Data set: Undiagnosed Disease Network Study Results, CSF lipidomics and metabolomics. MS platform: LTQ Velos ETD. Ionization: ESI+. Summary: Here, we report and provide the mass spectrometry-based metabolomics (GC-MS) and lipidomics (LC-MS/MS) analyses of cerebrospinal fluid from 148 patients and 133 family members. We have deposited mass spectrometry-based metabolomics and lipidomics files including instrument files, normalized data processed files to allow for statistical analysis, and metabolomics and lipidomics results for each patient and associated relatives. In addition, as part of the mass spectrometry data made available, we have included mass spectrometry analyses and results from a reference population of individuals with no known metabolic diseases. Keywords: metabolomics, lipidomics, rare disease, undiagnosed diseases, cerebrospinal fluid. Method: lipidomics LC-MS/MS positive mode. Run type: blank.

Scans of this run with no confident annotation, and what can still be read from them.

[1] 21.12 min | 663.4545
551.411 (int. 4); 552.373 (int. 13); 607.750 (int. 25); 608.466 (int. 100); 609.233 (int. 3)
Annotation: The ion is C42H64O4P+. A better scan would help confirm this. Much of the strong signal is not assigned to this ion.

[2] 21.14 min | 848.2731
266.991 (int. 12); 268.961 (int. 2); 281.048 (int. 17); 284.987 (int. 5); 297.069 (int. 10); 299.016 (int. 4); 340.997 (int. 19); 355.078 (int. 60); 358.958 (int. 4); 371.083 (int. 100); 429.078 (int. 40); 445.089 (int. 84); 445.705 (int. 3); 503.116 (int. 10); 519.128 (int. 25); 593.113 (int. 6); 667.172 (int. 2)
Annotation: Reads as siloxane background ion. A better scan would help confirm this. (p = 0.93)

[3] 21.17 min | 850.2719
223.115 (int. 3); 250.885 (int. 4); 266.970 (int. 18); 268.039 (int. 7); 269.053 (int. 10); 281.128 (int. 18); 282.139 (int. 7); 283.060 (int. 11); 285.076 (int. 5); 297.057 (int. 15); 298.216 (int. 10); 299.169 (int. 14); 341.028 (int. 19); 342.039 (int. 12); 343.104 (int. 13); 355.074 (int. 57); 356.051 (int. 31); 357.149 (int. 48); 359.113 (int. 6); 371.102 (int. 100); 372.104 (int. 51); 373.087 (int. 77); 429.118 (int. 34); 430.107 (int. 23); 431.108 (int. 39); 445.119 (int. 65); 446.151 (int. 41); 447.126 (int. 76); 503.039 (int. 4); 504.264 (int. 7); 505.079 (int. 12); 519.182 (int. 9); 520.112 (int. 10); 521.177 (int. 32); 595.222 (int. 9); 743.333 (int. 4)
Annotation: Reads as siloxane background ion. A better scan would help confirm this. (p = 0.93)

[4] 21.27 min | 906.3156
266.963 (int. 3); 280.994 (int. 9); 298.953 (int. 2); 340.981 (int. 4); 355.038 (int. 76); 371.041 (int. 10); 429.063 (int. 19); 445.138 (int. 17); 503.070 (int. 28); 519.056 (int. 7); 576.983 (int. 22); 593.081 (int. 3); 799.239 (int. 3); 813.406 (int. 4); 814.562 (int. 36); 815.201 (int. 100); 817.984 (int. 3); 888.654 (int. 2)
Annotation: Reads as siloxane background ion. A better scan would help confirm this. (p = 0.93)

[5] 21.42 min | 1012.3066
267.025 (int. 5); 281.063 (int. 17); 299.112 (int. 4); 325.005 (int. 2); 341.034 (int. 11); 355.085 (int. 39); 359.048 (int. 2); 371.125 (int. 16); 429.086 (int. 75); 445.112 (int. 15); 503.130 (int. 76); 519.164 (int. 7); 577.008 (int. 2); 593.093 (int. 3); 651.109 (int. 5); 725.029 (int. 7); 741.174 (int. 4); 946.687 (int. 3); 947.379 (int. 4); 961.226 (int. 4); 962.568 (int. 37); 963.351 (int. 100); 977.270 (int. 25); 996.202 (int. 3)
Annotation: Reads as siloxane background ion. A better scan would help confirm this. (p = 0.93)

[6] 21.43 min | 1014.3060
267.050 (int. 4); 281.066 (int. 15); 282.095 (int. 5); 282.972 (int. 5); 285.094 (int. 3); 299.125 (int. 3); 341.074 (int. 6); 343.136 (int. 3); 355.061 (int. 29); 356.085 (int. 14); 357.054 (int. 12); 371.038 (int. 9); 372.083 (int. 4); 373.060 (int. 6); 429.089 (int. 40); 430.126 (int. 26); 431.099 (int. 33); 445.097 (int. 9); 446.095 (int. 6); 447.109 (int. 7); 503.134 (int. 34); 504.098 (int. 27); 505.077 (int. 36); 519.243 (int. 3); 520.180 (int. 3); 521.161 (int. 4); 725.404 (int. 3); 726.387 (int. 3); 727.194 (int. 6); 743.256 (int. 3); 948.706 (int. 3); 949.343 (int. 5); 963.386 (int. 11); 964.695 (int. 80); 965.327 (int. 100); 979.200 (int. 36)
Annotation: Reads as siloxane background ion. A better scan would help confirm this. (p = 0.93)

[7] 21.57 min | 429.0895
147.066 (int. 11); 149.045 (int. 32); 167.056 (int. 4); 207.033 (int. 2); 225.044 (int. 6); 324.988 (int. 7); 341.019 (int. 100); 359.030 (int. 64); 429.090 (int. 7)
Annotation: Reads as siloxane background ion. (p = 0.95)

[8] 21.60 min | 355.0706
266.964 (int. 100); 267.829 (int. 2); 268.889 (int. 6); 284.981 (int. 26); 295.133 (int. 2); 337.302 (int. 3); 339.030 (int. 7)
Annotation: Reads as siloxane background ion. A better scan would help confirm this. (p = 0.93)
